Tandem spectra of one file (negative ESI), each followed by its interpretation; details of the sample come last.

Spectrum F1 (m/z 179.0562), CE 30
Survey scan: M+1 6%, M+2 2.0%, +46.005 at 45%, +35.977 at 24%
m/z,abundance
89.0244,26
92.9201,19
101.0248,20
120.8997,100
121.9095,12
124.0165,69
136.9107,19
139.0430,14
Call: Tentative composition C6H11O6-. Much of the strong signal is not assigned to this ion. RT = 266 s

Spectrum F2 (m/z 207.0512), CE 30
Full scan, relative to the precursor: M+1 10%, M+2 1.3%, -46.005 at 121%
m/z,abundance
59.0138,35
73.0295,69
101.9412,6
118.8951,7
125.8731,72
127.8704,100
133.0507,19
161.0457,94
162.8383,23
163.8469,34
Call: The ion is C7H11O7-. Much of the strong signal is not assigned to this ion. RT = 266 s

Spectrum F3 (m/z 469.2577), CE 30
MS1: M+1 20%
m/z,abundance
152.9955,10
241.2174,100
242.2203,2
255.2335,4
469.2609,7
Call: Probably LPG 15:0, C21H43O9P, as [M-H]-. (p = 0.81). RT = 266 s.
Peaks:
- 469.2609 = precursor
- 255.2335 = C16H31O2-
- 241.2174 = C15H29O2-
- 152.9955 = C3H6O5P-

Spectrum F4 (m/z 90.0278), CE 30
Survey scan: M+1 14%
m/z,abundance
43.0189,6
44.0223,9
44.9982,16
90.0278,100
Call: The ion is C3H5O3-. What was isolated is the M+1 isotope of that ion. (p = 0.98). RT = 267 s

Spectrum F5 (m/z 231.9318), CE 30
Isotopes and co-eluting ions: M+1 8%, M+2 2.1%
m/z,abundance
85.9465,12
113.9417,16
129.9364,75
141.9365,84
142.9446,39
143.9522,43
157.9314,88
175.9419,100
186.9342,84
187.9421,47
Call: Reads as inorganic or metal-containing ion. (p = 0.80). RT = 266 s

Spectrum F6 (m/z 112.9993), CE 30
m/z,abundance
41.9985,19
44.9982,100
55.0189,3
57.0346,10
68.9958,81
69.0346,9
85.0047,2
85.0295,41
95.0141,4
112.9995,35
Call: Ion C3HN2O3-, likely [M-H]- of C3H2N2O3; structure open. The spectrum may be mixed. RT = 266 s

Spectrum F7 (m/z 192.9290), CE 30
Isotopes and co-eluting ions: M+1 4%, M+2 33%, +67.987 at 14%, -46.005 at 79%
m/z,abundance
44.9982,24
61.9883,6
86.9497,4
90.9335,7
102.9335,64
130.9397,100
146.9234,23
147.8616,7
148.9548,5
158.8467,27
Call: Reads as inorganic or metal-containing ion. (p = 0.80). RT = 266 s

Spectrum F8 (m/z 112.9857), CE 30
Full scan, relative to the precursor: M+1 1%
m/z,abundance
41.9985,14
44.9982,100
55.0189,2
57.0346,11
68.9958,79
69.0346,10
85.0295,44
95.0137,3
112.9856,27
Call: The ion is C2F3O2-. Much of the strong signal is not assigned to this ion. RT = 266 s

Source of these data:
Organism or sample type: Lacticaseibacillus casei
Mass spectrometer: Thermo Orbitrap Exploris 120
Study design: Evolved and wild-type Lacticaseibacillus casei were exposed to hydrogen peroxide oxidative stress for 2 hours. Untargeted metabolomics compared the metabolic pathways of the two strains in positive and negative ion modes.
Medium: MRS
Dose: 1.5 mM
Treatment: hydrogen peroxide oxidative stress
Time: 2 hours
Material: bacterial cells
Genotype: evolved strain
Method: negative ion mode, reversed phase
Study: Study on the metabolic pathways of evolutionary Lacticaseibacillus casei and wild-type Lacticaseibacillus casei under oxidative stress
